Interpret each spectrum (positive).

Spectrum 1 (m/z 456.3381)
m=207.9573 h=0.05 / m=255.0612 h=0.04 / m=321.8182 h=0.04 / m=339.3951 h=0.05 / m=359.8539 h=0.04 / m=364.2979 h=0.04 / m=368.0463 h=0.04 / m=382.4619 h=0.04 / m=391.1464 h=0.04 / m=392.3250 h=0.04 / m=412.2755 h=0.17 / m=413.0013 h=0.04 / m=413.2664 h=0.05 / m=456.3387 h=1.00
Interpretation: Peaks explained: 412.2755 C28H34N3+, 364.2979 C26H38N+. Likely formula C31H42N3 ([M]+, ion C31H42N3+). Observed at 8.5 min.

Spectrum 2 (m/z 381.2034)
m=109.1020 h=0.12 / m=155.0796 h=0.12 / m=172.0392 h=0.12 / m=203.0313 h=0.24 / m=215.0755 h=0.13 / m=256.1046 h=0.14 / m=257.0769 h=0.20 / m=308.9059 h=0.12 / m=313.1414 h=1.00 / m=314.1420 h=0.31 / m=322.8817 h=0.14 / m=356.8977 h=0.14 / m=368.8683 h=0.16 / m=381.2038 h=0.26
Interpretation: Mass differences fit C5H8 to 313.1414. Ion formula probably C22H30NaO4+. Observed at 9.3 min.

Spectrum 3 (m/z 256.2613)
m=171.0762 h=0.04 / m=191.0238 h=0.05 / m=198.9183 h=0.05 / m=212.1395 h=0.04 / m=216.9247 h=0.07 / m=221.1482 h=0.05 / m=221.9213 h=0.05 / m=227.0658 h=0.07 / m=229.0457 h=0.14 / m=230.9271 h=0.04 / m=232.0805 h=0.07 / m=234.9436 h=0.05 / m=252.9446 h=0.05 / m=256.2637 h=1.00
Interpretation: Ion formula probably C16H34NO+. A better scan would help confirm this. Observed at 9.1 min.

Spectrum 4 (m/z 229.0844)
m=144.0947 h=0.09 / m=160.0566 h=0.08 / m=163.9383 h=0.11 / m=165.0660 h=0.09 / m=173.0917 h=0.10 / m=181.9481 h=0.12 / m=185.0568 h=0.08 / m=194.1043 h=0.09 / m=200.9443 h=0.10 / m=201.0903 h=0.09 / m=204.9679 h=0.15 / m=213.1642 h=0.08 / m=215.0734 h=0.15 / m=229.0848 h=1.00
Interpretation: Mass differences fit CO to 201.0903. The ion is C14H13O3+. A better scan would help confirm this. Observed at 8.1 min.

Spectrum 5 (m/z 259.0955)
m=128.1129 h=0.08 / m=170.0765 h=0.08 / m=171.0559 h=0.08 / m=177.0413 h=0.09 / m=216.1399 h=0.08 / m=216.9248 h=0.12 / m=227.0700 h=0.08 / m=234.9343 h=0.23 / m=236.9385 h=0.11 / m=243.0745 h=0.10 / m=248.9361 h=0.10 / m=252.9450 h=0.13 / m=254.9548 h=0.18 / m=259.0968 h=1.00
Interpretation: Mass differences fit CH4O to 227.0700. The ion is C15H15O4+. A better scan would help confirm this. Observed at 8.0 min.

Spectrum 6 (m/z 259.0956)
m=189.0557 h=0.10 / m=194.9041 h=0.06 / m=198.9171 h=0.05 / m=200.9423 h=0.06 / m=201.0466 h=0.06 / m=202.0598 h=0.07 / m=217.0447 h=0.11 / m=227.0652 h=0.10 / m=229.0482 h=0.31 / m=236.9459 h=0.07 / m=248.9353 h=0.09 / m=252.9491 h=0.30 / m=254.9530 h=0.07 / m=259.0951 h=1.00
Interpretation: Assigned ions: 229.0482 C13H9O4+, 189.0557 C11H9O3+. Ion formula probably C15H15O4+. Observed at 8.1 min.

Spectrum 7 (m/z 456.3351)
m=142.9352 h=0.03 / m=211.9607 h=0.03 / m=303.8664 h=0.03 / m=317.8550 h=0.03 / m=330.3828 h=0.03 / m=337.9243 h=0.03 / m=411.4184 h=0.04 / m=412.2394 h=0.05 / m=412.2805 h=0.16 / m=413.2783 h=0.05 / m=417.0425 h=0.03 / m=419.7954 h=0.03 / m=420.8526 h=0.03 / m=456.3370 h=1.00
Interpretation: Ion formula probably C31H42N3+. A better scan would help confirm this. Observed at 8.5 min.

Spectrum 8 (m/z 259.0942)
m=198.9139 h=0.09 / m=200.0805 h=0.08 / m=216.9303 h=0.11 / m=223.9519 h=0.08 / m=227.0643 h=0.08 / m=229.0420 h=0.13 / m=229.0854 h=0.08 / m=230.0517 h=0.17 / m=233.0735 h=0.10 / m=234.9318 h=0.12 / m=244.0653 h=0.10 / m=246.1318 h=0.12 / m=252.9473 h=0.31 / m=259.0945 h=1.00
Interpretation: The ion is C15H15O4+. A better scan would help confirm this. Observed at 8.0 min.

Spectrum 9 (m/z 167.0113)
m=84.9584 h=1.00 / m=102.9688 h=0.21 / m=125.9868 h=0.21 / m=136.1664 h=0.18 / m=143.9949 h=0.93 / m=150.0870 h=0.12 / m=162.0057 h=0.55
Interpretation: Likely calcium adduct ion: CaC5H7N2O2+. (p = 0.86). Observed at 8.1 min.

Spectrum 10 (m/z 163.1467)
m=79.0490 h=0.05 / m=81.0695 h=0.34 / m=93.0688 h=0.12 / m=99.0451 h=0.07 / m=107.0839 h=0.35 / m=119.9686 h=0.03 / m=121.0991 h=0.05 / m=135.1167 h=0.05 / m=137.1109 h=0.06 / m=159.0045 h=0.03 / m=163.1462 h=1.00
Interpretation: Mass differences fit C3H6 to 121.0991, C4H8 to 107.0839. Tentative formulas, best first: C12H19+ 0.57. If C12H19+: fragments: 135.1167 C10H15+, 107.0839 C8H11+, 93.0688 C7H9+, 81.0695 C6H9+. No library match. Observed at 8.0 min.

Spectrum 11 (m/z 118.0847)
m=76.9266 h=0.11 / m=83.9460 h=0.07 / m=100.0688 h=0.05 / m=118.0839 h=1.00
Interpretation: Reads as inorganic or metal-containing ion. A better scan would help confirm this. (p = 0.55). Observed at 9.2 min.

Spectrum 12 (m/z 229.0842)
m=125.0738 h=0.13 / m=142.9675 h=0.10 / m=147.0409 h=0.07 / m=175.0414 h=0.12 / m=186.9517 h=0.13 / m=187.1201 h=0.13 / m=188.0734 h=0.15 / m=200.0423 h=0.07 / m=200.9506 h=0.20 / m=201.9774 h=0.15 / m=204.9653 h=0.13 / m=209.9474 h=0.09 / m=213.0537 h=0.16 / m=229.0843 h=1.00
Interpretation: The ion is C14H13O3+. A better scan would help confirm this. Observed at 9.2 min.

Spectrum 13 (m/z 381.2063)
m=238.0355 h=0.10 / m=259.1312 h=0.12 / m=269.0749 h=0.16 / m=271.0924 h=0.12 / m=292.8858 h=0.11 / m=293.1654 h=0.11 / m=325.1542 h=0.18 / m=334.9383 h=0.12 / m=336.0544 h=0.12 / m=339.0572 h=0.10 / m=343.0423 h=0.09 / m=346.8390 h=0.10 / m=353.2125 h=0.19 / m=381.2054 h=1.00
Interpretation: Mass differences fit CO to 353.2125. The ion is C24H29O4+. A better scan would help confirm this. Observed at 8.9 min.

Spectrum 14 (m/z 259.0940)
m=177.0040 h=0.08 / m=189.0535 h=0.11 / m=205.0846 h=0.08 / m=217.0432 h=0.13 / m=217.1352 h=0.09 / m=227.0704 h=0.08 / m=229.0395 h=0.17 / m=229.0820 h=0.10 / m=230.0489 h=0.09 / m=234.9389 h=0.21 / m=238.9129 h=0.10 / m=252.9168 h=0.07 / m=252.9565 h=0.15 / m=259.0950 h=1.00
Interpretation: Mass differences fit CH2O to 229.0820. The ion is C15H15O4+. A better scan would help confirm this. Observed at 9.2 min.

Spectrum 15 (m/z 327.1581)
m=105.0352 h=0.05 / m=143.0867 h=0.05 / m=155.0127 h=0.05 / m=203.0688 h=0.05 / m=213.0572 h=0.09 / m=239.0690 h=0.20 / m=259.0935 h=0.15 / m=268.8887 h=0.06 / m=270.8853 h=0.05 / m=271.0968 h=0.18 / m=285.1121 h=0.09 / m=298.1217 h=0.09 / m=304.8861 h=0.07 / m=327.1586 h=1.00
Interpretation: Mass differences fit C3H6 to 285.1121, C4H8 to 271.0968, C5H8 to 259.0935. Main product ions: 285.1121 C17H17O4+, 271.0968 C16H15O4+, 239.0690 C15H11O3+. Ion formula probably C20H23O4+. Observed at 8.0 min.

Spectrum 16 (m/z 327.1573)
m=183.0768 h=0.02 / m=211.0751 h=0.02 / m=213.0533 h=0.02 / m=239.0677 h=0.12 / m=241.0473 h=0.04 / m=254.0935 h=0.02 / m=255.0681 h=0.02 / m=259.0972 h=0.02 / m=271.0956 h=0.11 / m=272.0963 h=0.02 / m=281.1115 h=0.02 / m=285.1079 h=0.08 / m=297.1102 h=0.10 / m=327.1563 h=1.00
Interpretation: Mass differences fit C4H8 to 271.0956. Likely formula C20H22O4 ([M+H]+, ion C20H23O4+). A better scan would help confirm this. (p = 0.93). Observed at 8.0 min.
Possible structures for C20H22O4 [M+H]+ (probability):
Dentatin, C=CC(C)(C)c1c2c(c(OC)c3ccc(=O)oc13)C=CC(C)(C)O2, p=0.30
C=CC(C)(C)c1c(OC)c2c(c3ccc(=O)oc13)OC(C)(C)C=C2, p=0.13
Dipetalin, COc1c2c(c3ccc(=O)oc3c1CC=C(C)C)OC(C)(C)C=C2, p=0.06
COc1c2c(c(CC=C(C)C)c3oc(=O)ccc13)OC(C)(C)C=C2, p=0.04
something else, p=0.47

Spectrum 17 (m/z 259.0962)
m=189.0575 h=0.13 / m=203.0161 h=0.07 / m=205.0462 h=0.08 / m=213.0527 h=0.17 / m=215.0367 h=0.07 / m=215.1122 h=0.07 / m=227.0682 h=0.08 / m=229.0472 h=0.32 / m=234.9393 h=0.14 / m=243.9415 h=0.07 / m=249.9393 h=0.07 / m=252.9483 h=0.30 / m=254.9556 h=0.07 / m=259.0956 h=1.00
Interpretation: Mass differences fit CH4O to 227.0682, C2H6O to 213.0527. Fragments: 229.0472 C13H9O4+, 213.0527 C13H9O3+. The ion is C15H15O4+. Observed at 8.1 min.

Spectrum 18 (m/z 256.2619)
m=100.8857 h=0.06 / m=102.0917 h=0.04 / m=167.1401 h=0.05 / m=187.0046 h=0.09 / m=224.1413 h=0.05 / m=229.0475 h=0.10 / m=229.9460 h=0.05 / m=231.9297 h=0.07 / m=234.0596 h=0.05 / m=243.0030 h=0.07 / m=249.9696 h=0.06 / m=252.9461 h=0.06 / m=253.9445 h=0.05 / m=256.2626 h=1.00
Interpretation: Ion formula probably C16H34NO+. A better scan would help confirm this. Observed at 9.1 min.

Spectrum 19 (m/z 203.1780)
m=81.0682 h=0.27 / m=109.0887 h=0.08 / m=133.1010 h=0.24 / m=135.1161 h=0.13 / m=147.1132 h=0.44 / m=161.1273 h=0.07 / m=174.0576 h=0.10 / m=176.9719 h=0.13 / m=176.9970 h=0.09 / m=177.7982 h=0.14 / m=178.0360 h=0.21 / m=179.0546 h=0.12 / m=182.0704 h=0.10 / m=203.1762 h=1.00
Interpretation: Mass differences fit C5H8 to 135.1161. Small ions: 133.1010 C10H13+. No confident formula. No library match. Observed at 8.0 min.

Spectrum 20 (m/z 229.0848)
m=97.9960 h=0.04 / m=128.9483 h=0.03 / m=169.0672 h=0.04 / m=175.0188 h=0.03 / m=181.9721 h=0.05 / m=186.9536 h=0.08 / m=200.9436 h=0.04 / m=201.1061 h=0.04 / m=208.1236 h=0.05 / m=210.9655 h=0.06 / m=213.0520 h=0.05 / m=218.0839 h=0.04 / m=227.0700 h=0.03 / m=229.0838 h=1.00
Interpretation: The ion is C14H13O3+. A better scan would help confirm this. Observed at 8.7 min.

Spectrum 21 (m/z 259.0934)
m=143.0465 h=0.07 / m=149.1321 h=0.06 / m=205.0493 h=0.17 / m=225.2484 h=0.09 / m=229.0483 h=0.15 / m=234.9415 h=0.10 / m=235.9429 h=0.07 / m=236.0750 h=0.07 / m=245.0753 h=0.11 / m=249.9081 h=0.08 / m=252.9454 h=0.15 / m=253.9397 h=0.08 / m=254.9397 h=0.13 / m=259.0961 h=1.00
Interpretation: Assigned ions: 229.0483 C11H10NaO4+, 143.0465 C8H8NaO+. Ion formula probably C13H16NaO4+. Observed at 8.0 min.

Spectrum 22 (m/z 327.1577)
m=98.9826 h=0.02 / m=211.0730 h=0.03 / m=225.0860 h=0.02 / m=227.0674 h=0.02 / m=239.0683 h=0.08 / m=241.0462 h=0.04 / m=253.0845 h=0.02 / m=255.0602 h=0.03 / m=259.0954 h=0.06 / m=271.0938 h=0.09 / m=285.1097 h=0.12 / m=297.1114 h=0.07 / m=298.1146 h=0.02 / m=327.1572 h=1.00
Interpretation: Mass differences fit C3H6 to 285.1097, C4H8 to 271.0938, C5H8 to 259.0954. Likely formula C20H22O4 ([M+H]+, ion C20H23O4+). A better scan would help confirm this. (p = 0.79). Observed at 8.0 min.
Possible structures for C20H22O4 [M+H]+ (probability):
Dentatin, C=CC(C)(C)c1c2c(c(OC)c3ccc(=O)oc13)C=CC(C)(C)O2, p=0.22
COc1cc(C=Cc2cc(O)c(CC=C(C)C)c(O)c2)ccc1O, p=0.08
CC=CCc1c(C=Cc2ccc(O)c(OC)c2)cc(O)cc1OC, p=0.07
something else, p=0.63

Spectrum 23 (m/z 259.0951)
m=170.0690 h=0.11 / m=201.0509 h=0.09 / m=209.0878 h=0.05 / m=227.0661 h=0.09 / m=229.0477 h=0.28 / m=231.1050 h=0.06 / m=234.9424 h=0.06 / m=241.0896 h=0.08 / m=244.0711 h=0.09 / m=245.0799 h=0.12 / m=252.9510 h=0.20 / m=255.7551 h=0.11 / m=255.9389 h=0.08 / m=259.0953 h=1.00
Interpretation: Assigned ions: 245.0799 C14H13O4+, 229.0477 C13H9O4+. Ion formula probably C15H15O4+. Observed at 9.2 min.

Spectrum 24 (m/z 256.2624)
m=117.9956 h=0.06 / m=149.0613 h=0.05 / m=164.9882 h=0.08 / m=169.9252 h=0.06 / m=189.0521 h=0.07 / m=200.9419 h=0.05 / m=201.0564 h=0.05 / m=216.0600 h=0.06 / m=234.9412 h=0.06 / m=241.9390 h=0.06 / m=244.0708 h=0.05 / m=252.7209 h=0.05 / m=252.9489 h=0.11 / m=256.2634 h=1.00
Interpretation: Ion formula probably C16H34NO+. A better scan would help confirm this. Observed at 9.1 min.

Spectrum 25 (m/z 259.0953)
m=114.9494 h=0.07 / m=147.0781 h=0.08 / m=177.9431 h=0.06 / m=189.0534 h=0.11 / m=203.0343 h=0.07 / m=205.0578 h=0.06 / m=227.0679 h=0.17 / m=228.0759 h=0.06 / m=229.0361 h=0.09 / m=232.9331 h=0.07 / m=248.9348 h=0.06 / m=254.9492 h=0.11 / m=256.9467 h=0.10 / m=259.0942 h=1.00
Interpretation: Mass differences fit CH4O to 227.0679. The ion is C15H15O4+. A better scan would help confirm this. Observed at 8.6 min.

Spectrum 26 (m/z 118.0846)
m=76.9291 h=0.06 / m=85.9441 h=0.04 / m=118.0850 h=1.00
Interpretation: Reads as inorganic or metal-containing ion. A better scan would help confirm this. (p = 0.72). Observed at 8.8 min.

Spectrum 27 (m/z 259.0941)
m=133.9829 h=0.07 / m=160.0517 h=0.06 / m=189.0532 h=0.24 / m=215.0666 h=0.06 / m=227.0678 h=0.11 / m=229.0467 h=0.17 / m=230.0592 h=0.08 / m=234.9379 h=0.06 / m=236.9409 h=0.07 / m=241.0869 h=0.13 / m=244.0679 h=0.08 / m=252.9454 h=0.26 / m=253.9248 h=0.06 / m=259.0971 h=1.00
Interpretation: Mass differences fit CH4O to 227.0678. The ion is C15H15O4+. A better scan would help confirm this. Observed at 8.6 min.

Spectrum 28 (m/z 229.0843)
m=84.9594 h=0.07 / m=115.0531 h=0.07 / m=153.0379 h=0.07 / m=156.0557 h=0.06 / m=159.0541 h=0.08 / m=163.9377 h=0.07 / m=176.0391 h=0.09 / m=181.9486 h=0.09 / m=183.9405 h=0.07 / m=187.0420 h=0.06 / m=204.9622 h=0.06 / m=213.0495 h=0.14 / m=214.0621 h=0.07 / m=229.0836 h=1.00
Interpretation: The ion is C14H13O3+. A better scan would help confirm this. Observed at 9.2 min.

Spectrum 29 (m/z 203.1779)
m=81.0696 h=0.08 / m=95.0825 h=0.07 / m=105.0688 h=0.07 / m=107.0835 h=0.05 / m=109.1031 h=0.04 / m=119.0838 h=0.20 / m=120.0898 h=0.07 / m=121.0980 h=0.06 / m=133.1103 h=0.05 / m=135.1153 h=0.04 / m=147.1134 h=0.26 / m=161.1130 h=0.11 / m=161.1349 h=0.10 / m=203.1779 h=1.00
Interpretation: Mass differences fit C5H8 to 135.1153. Ion formula probably C15H23+. A better scan would help confirm this. Observed at 8.0 min.

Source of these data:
Organism or sample type: Citrus sinensis
MS platform: maXis 4G
Study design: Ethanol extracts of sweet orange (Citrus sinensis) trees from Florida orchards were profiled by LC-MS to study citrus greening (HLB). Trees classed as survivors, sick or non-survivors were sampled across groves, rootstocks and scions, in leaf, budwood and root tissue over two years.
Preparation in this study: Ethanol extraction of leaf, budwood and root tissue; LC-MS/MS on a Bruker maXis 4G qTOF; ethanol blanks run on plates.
Setting: orchard grove
Genotype: rootstock Sour Orange
Health: Sick
Material: Leaf
Strain: Parson Brown scion
Disease rating: 3
Extract: ethanol
Project: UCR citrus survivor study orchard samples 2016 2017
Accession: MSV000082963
